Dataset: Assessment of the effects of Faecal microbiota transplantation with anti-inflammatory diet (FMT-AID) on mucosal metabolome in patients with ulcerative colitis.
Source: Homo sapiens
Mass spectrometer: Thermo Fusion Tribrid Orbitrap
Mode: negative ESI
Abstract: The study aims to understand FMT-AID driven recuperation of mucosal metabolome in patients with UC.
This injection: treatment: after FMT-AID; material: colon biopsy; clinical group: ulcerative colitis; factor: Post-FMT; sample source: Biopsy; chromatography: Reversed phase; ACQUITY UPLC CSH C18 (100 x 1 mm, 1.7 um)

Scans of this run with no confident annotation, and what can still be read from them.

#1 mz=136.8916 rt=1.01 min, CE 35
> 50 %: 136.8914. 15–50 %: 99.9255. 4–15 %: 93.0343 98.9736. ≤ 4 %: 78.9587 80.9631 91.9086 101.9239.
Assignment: Likely inorganic or metal-containing ion. (p = 0.80)

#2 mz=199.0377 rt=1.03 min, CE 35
> 50 %: 62.9639 78.9588 [O3P-] 96.9694 [H2O4P-]. 15–50 %: 80.9744 [H2O3P-] 162.8389 164.8359 199.0375 [C5H12O6P- precursor]. ≤ 4 %: 163.8393.
Assignment: Ion C5H12O6P-, likely [M-H]- of C5H13O6P; structure open. (p = 0.72) The spectrum may be mixed.
Ranked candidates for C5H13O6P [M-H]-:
- 0.18 OCC(CO)(CO)COP(O)O
- 0.06 [(2R,3S)-2,3,4-trihydroxypentyl] dihydrogen phosphite, CC(O)C(O)C(O)COP(O)O
- 0.76 other

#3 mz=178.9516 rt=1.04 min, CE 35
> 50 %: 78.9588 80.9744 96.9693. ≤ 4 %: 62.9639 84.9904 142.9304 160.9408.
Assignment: Likely inorganic or metal-containing ion. (p = 0.80)

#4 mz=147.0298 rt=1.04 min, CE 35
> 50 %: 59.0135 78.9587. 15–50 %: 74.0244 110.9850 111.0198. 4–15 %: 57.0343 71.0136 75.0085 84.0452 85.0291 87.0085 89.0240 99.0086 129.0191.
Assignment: The ion is C5H7O5-. Some main peaks are unassigned, so the spectrum may be mixed.

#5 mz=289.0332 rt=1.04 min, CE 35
> 50 %: 96.9693 [H2O4P-]. 15–50 %: 78.9587 [O3P-] 87.0085 [C3H3O3-]. 4–15 %: 129.0190 [C5H5O4-]. ≤ 4 %: 57.0343 59.0134 71.0136 99.0085 101.0242 138.9798 147.0295 191.0195 199.0010 289.0329 [C7H14O10P- precursor].
Assignment: [M-H]- of C7H15O10P; best candidate, uncertain: Sedoheptulose 7-phosphate, O=C(CO)C(O)C(O)C(O)C(O)COP(=O)(O)O. (p = 0.56).
Ranked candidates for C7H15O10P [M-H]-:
- 0.56 Sedoheptulose 7-phosphate, O=C(CO)C(O)C(O)C(O)C(O)COP(=O)(O)O
- 0.05 O=P(O)(O)OCC1OC(O)(CO)C(O)C(O)C1O
- 0.39 other

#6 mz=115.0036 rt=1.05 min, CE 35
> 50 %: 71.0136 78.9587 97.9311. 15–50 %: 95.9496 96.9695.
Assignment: Ion formula probably C4H3O4-. May be an in-source fragment. Some main peaks are unassigned, so the spectrum may be mixed.

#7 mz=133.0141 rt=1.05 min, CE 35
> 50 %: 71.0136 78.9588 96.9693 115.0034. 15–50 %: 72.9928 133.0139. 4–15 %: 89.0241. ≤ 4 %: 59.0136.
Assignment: The ion is C4H5O5-. Some main peaks are unassigned, so the spectrum may be mixed. The spectrum may be mixed.

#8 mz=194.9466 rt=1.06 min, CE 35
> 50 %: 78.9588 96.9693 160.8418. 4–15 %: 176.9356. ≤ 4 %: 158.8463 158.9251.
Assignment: Likely inorganic or metal-containing ion. (p = 0.80) The spectrum may be mixed.

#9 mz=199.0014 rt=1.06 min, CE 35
> 50 %: 62.9638 78.9588 [O3P- metaphosphate] 96.9693 [H2O4P- dihydrogen phosphate] 162.8388 164.8358. 15–50 %: 80.9744 [H2O3P-]. 4–15 %: 163.8392. ≤ 4 %: 161.8421.
Assignment: Likely Erythrose 4-phosphate, O=CC(O)C(O)COP(=O)(O)O (C4H9O7P, [M-H]-). (p = 0.70) The spectrum may be mixed.
Ranked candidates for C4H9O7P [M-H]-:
- 0.70 Erythrose 4-phosphate, O=CC(O)C(O)COP(=O)(O)O
- 0.30 other

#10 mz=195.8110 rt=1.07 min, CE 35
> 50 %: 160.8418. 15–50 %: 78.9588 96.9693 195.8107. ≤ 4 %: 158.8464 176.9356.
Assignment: Likely inorganic or metal-containing ion. (p = 0.80) The spectrum may be mixed.

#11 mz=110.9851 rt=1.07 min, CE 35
> 50 %: 78.9588 [O3P- metaphosphate]. ≤ 4 %: 110.9848 [CH4O4P- precursor].
Assignment: Likely Methyl dihydrogen phosphate, COP(=O)(O)O (CH5O4P, [M-H]-). A better scan would help confirm this. (p = 0.77) The spectrum may be mixed.
Ranked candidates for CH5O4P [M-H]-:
- 0.77 Methyl dihydrogen phosphate, COP(=O)(O)O
- 0.23 other

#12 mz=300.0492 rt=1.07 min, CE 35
> 50 %: 78.9588 [O3P-] 96.9693 [H2O4P-]. 4–15 %: 199.0012 [C4H8O7P-] 300.0497 [C8H15NO9P- precursor]. ≤ 4 %: 133.0142 138.9703 138.9798 198.9916.
Assignment: [M-H]- of C8H16NO9P; best candidate, uncertain: N-Acetyl-D-Glucosamine 6-Phosphate, CC(=O)NC1C(O)OC(COP(=O)(O)O)C(O)C1O. Class: Organooxygen compounds. (p = 0.61).
Ranked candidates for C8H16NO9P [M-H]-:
- 0.61 N-Acetyl-D-Glucosamine 6-Phosphate, CC(=O)NC1C(O)OC(COP(=O)(O)O)C(O)C1O
- 0.07 CC(=O)NC(C=O)C(O)C(O)C(O)COP(=O)(O)O
- 0.32 other

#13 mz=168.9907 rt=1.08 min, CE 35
> 50 %: 78.9588 [O3P- loss of C3H6O3] 96.9693 [H2O4P- loss of C3H4O2].
Assignment: [M-H]- of C3H7O6P; best candidate, uncertain: Glyceraldehyde 3-phosphate, O=CC(O)COP(=O)(O)O. (p = 0.61).
Ranked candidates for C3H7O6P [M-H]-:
- 0.61 Glyceraldehyde 3-phosphate, O=CC(O)COP(=O)(O)O
- 0.39 other

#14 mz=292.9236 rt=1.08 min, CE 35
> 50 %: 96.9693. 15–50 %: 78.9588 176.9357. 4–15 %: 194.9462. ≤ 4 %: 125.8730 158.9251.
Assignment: Likely inorganic or metal-containing ion. (p = 0.80) The spectrum may be mixed.

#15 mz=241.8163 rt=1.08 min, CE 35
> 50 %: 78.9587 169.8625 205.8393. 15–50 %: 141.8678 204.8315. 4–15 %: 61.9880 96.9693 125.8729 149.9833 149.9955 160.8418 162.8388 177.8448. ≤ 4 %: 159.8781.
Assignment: Likely inorganic or metal-containing ion. (p = 0.80)

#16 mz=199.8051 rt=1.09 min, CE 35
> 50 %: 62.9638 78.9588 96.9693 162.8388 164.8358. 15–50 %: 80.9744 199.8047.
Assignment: Likely inorganic or metal-containing ion. (p = 0.80)

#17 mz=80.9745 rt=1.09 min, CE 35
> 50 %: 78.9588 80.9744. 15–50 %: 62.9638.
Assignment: The ion is H2O3P-. May be an in-source fragment.

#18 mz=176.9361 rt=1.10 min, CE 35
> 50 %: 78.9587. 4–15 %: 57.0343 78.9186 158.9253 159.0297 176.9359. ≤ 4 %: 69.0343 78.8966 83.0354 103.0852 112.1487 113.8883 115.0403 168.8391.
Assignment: Likely inorganic or metal-containing ion. A better scan would help confirm this. (p = 0.78)

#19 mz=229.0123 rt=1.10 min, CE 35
> 50 %: 78.9587 [O3P-] 96.9693 [H2O4P-]. 4–15 %: 138.9798 [C2H4O5P- loss of C3H6O3]. ≤ 4 %: 71.0135.
Assignment: [M-H]- of C5H11O8P; best candidate, uncertain: Ribose-5-phosphate, O=CC(O)C(O)C(O)COP(=O)(O)O. (p = 0.59).
Ranked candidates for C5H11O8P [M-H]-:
- 0.59 Ribose-5-phosphate, O=CC(O)C(O)C(O)COP(=O)(O)O
- 0.08 Ribose 5-phosphate, O=P(O)(O)OCC1OC(O)C(O)C1O
- 0.33 other

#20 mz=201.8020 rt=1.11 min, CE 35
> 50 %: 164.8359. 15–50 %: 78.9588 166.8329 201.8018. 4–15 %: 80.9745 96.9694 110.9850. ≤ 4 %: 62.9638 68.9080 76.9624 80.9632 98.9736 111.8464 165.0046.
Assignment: Likely inorganic or metal-containing ion. (p = 0.80)

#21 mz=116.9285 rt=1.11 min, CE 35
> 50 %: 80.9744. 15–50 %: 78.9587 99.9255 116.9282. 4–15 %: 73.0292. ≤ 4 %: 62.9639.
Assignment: Likely inorganic or metal-containing ion. (p = 0.80)

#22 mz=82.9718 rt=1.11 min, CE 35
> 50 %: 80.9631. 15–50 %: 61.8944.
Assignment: Likely inorganic or metal-containing ion. A better scan would help confirm this. (p = 0.78)

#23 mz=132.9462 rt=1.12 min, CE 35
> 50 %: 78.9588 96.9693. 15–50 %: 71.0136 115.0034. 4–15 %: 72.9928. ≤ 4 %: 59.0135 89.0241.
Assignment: Likely inorganic or metal-containing ion. (p = 0.80) The spectrum may be mixed.

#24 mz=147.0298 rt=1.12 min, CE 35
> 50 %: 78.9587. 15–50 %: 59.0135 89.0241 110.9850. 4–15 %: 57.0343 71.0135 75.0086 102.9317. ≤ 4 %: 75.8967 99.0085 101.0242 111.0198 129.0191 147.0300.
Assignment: The ion is C5H7O5-. Some main peaks are unassigned, so the spectrum may be mixed.

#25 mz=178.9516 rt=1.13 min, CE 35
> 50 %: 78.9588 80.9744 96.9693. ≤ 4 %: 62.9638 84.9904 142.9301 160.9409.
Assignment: Likely inorganic or metal-containing ion. (p = 0.80)

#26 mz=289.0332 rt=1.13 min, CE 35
> 50 %: 96.9693 [H2O4P-]. 15–50 %: 78.9588 [O3P-]. 4–15 %: 87.0085 [C3H3O3-] 129.0190 [C5H5O4-]. ≤ 4 %: 57.0343 59.0135 71.0136 101.0241 110.0244 138.9800 147.0296 191.0196 199.0010 289.0326 [C7H14O10P- precursor].
Assignment: [M-H]- of C7H15O10P; best candidate, uncertain: Sedoheptulose 7-phosphate, O=C(CO)C(O)C(O)C(O)C(O)COP(=O)(O)O. Class: Organooxygen compounds. (p = 0.55).
Ranked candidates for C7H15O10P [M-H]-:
- 0.55 Sedoheptulose 7-phosphate, O=C(CO)C(O)C(O)C(O)C(O)COP(=O)(O)O
- 0.05 O=P(O)(O)OCC1OC(O)(CO)C(O)C(O)C1O
- 0.40 other

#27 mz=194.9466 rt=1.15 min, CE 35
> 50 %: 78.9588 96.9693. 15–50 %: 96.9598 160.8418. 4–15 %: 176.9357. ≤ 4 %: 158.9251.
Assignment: Likely inorganic or metal-containing ion. (p = 0.80)

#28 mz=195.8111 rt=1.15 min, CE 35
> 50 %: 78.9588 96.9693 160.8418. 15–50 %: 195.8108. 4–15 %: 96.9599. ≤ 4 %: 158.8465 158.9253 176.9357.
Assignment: Likely inorganic or metal-containing ion. (p = 0.80)

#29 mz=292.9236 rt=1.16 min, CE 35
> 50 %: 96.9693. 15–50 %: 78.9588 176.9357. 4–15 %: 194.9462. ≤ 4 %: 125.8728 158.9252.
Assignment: Likely inorganic or metal-containing ion. (p = 0.80)
